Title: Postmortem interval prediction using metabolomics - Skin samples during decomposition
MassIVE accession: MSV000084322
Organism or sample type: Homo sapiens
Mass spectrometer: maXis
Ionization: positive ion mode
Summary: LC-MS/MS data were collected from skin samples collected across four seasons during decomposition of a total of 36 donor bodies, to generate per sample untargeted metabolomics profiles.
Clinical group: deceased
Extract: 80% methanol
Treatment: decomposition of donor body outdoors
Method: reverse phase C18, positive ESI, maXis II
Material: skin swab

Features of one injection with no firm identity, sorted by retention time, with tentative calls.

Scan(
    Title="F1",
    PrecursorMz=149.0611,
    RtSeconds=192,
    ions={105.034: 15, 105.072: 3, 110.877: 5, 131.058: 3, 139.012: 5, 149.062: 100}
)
Neutral losses: CO2 to 105.072.

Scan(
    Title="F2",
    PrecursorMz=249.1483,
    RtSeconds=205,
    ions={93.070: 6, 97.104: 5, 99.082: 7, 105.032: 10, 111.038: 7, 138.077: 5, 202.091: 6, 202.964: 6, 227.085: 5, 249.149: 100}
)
Tentative composition C15H21O3+. A better scan would help confirm this.

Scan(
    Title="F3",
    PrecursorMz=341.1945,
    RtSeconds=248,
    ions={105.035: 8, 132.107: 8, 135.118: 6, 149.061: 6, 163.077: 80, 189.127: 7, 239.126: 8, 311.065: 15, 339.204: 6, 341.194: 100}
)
Tentative composition C18H29O6+. Another ion of the same compound would help confirm this.
Peak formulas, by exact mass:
341.194: C18H29O6+ precursor
239.126: C13H19O4+ loss of C5H10O2
189.127: C13H17O+ loss of C5H12O5
163.077: C10H11O2+ loss of C8H18O4
149.061: C9H9O2+ loss of C9H20O4
135.118: C10H15+
105.035: C7H5O+

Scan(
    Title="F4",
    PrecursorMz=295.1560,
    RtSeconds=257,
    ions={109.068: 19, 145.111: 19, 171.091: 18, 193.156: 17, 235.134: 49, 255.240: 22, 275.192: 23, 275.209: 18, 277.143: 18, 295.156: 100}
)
Neutral losses: C2H4O2 to 235.134.

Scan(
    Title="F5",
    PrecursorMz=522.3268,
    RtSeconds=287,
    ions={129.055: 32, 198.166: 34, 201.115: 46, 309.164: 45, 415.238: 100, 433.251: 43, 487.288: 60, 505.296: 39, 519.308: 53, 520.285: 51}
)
Neutral losses: H2O + NH3 to 487.288.

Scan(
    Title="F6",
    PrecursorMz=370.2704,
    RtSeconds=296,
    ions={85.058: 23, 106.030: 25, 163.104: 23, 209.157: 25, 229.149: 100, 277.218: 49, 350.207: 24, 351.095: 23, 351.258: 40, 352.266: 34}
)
Tentative formulas, best first: C24H36NO2+ 0.09.

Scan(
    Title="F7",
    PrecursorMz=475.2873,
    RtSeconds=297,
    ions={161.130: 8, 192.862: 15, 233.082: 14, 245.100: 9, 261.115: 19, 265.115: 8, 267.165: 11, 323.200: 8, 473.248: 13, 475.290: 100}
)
Ion formula C22H44NaO9+; adduct and structure open. Another ion of the same compound would help confirm this.

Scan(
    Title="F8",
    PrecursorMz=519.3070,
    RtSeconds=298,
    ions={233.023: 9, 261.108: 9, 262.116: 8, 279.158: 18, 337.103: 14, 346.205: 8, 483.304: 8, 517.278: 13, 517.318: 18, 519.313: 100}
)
Tentative composition C24H48NaO10+. Another ion of the same compound would help confirm this.

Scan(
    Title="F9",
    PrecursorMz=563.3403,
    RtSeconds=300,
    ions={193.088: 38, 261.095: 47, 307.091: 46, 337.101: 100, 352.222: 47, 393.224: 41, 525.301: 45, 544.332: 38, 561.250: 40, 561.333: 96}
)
Ion formula C26H52NaO11+; adduct and structure open. Another ion of the same compound would help confirm this.

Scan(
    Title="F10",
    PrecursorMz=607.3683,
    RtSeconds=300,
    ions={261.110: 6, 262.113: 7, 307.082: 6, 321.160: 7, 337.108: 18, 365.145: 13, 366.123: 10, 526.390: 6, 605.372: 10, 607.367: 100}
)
Ion formula C28H56NaO12+; adduct and structure open. Another ion of the same compound would help confirm this.

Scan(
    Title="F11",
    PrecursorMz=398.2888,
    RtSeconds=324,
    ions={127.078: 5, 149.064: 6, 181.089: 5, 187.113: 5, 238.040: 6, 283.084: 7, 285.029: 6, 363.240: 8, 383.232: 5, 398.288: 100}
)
Ion formula C20H41NNaO5+; adduct and structure open. Another ion of the same compound would help confirm this.

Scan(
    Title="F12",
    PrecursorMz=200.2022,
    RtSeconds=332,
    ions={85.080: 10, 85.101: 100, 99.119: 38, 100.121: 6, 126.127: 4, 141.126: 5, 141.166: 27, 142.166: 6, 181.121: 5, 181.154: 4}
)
Ion formula C12H26NO+; adduct and structure open. A better scan would help confirm this.
Peak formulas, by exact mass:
141.166: C10H21+ loss of C2H5NO
85.101: C6H13+ loss of C6H13NO

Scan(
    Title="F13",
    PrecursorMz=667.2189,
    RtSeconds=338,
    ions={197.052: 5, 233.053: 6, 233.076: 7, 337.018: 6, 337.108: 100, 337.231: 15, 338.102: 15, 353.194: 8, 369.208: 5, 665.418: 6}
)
Tentative formulas, best first: C35H41O9P2+ 0.18.

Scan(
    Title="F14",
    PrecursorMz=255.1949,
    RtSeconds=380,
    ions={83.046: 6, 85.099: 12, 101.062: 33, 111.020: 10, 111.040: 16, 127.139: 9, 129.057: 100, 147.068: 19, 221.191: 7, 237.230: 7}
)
Tentative composition C15H27O3+. Possibly formed in the source. Some main peaks are unassigned, so the spectrum may be mixed.

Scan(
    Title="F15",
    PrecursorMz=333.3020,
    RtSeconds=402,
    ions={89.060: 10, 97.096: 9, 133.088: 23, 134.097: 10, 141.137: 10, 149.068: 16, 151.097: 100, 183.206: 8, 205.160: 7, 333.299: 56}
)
Likely formula C19H40O4 ([M+H]+, ion C19H41O4+). A better scan would help confirm this.
Ranked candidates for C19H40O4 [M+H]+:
2-[2-(2-tridecoxyethoxy)ethoxy]ethanol, CCCCCCCCCCCCCOCCOCCOCCO: 0.35
2-[2-[2-(2-pentyloctoxy)ethoxy]ethoxy]ethanol, CCCCCCC(CCCCC)COCCOCCOCCO: 0.03
2-[2-(2-tridecan-5-yloxyethoxy)ethoxy]ethanol, CCCCCCCCC(CCCC)OCCOCCOCCO: 0.03
none of these: 0.59
Peak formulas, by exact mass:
333.299: C19H41O4+ precursor
151.097: C6H15O4+ loss of C13H26

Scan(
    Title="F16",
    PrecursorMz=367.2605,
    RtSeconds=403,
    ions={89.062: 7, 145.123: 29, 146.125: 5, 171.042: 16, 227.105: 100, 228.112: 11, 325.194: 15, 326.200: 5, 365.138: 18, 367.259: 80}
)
Tentative formulas, best first: C20H35N2O4+ 0.28; C18H40O5P+ 0.15.

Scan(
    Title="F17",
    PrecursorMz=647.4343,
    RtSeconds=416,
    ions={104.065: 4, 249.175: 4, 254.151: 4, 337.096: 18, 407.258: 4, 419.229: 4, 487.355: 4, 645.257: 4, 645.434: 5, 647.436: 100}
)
Ion formula C32H64NaO11+; adduct and structure open. Another ion of the same compound would help confirm this.

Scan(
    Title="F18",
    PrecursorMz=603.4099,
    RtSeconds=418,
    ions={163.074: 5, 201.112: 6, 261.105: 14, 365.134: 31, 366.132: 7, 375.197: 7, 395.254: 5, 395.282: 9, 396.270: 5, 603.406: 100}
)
Ion formula C30H60NaO10+; adduct and structure open. Another ion of the same compound would help confirm this.

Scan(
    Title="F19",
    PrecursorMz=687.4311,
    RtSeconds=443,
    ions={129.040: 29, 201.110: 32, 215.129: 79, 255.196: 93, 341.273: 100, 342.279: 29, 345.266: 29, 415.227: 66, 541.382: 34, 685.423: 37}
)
Tentative formulas, best first: C37H59N4O8+ 0.11.

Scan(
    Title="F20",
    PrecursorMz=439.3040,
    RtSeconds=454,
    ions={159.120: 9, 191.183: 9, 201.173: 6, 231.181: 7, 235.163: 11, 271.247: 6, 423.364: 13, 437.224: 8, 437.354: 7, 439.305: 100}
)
Unassigned.

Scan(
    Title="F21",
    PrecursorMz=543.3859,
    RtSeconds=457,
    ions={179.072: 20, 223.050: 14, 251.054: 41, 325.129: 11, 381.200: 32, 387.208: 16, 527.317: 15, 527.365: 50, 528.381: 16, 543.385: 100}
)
Ion formula C28H56NaO8+; adduct and structure open. Another ion of the same compound would help confirm this.

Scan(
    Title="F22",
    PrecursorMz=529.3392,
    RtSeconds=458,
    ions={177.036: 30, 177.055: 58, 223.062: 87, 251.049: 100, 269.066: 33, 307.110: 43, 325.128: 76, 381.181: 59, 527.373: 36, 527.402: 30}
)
Tentative composition C28H49O9+. A better scan would help confirm this. Some main peaks are unassigned, so the spectrum may be mixed.

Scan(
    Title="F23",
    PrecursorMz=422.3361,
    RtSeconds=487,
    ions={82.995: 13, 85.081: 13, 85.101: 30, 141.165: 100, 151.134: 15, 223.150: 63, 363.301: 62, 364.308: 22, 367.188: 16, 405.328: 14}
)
Fragments with one fitting formula: 141.165 C10H21+, 85.101 C6H13+.

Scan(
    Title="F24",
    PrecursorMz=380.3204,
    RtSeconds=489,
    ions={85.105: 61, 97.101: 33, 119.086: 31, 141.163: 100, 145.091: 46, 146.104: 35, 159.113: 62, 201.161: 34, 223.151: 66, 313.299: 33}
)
Fragments with one fitting formula: 141.163 C10H21+, 97.101 C7H13+.

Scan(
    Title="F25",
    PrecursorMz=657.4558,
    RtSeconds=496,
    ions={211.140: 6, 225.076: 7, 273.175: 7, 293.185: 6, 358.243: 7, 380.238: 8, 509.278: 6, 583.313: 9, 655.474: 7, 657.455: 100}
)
Tentative composition C34H66NaO10+. Another ion of the same compound would help confirm this.

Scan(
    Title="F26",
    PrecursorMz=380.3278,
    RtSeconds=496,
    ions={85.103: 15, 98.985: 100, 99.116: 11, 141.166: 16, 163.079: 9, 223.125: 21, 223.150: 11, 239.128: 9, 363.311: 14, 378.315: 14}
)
Fragments with one fitting formula: 99.116 C7H15+.

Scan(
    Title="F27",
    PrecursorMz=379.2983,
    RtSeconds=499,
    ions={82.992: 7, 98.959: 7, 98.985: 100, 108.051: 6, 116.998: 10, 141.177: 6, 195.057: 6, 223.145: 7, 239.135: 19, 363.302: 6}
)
Tentative composition C25H40NaO+. Another ion of the same compound would help confirm this.

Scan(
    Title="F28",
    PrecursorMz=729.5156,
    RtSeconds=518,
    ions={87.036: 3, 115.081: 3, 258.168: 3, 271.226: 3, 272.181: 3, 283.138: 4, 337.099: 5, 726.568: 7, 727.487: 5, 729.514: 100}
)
Tentative composition C38H74NaO11+. Another ion of the same compound would help confirm this.

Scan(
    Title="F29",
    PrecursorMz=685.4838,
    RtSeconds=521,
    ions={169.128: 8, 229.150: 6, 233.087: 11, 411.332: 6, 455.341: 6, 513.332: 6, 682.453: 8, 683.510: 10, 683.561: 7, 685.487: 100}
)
Tentative composition C36H70NaO10+. Another ion of the same compound would help confirm this.

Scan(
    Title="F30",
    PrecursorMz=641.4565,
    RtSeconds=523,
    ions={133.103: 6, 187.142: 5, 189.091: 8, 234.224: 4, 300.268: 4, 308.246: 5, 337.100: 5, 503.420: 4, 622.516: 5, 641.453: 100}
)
Ion formula C34H66NaO9+; adduct and structure open. Another ion of the same compound would help confirm this.

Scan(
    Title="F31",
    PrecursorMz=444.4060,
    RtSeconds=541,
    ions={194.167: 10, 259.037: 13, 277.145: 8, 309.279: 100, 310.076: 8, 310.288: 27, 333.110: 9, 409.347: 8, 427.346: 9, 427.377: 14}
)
Tentative formulas, best first: C26H54NO4+ 0.20.

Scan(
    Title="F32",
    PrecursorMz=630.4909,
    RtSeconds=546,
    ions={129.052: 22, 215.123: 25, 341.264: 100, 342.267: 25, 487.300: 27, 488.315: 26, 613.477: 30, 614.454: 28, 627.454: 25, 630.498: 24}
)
Tentative composition C35H68NO8+. A better scan would help confirm this. Some main peaks are unassigned, so the spectrum may be mixed.

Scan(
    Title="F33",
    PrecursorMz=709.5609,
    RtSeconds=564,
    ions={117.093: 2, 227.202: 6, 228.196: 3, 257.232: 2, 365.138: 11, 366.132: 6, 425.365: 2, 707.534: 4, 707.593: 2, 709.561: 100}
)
Tentative composition C42H77O8+. Another ion of the same compound would help confirm this.

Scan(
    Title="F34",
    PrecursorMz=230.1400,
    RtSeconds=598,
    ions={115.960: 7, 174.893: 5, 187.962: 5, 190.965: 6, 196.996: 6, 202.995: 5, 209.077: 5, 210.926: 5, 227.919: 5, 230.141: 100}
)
Tentative composition C12H16N5+. Another ion of the same compound would help confirm this.

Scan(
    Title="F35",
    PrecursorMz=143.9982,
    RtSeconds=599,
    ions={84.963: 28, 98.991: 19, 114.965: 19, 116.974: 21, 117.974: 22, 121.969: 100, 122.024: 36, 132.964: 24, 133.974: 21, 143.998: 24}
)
No annotation.
